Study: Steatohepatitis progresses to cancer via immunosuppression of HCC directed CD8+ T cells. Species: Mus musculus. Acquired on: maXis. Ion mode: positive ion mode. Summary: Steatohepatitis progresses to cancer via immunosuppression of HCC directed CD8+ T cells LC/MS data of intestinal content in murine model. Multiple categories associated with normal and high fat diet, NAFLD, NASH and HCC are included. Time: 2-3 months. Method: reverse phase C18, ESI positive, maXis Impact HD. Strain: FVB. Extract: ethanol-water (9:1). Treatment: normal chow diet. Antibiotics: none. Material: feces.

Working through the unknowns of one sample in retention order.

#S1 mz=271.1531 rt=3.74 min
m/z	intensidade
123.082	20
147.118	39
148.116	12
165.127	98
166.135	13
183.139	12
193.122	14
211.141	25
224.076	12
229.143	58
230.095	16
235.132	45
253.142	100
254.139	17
Best ion formula, uncertain: C14H23O5+.

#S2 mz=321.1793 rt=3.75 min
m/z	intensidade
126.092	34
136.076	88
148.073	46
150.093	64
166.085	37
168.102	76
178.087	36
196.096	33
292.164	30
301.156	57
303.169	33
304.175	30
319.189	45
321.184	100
Losses from the precursor: H2O to 303.169. Low-mass fragments fit 136.076 C8H10NO+, 126.092 C7H12NO+. Commonly read as 136.076 (tyrosine immonium), though other structures fit. Formula: undetermined. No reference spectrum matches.

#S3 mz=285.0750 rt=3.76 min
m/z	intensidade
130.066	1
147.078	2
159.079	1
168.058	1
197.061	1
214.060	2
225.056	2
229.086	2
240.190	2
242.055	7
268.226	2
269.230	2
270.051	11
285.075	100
The ion is C16H13O5+.

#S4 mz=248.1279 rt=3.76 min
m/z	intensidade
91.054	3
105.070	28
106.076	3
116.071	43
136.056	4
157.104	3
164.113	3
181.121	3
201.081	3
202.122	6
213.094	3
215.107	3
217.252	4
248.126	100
Losses from the precursor: CH2O2 to 202.122. Tentative formulas, best first: C14H18NO3+ (score 0.93, explains 42%). The first would be C14H17NO3 as [M+H]+. Under C14H18NO3+: main product ions: 202.122 C13H16NO+, 116.071 C5H10NO2+, 105.070 C8H9+, 91.054 C7H7+. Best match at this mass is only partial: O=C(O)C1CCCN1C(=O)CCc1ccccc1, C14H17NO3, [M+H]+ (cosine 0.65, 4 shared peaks).

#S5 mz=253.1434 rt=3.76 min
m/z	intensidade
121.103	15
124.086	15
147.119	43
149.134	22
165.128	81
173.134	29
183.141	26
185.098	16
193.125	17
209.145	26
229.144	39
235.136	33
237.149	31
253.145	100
Best ion formula, uncertain: C14H21O4+. Some main peaks are unassigned, so the spectrum may be mixed.

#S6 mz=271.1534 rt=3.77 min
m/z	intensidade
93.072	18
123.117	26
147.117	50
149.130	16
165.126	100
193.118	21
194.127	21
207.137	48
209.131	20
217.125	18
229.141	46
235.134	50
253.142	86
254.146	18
Best ion formula, uncertain: C14H23O5+.

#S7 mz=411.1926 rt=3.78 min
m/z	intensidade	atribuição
82.067	9
145.028	29	C9H5O2+
147.045	53	C9H7O2+
148.052	9
177.054	100	C10H9O3+
235.056	12
235.146	26
261.115	9
265.155	39	C14H21N2O3+
291.120	13
394.192	12
409.220	16
409.278	11
411.190	57	C23H27N2O5+ (precursor)
Ion C23H27N2O5+, likely [M+H]+ of C23H26N2O5; structure open. A better scan would help confirm this. Confidence 0.88.
Chance of each structure for C23H26N2O5 [M+H]+: COc1cc(C=CC(=O)NCCCCNC(=O)C=Cc2ccc(O)cc2)ccc1O, p=0.31; COc1ccc(C=CC(=O)NCCCCNC(=O)C=Cc2cccc(O)c2)cc1O, p=0.07; Coumaroyl feruloylputrescine, COc1cc(C=CC(=O)N(CCCCN)C(=O)C=Cc2ccc(O)cc2)ccc1O, p=0.04; something else, p=0.58

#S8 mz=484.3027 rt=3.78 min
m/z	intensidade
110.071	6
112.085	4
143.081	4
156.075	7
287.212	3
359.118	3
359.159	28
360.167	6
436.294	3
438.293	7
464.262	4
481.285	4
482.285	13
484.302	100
Low-mass fragments fit 143.081 C6H11N2O2+, 110.071 C5H8N3+. Commonly read as 110.071 (histidine immonium), though other structures fit. Formula: undetermined. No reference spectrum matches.
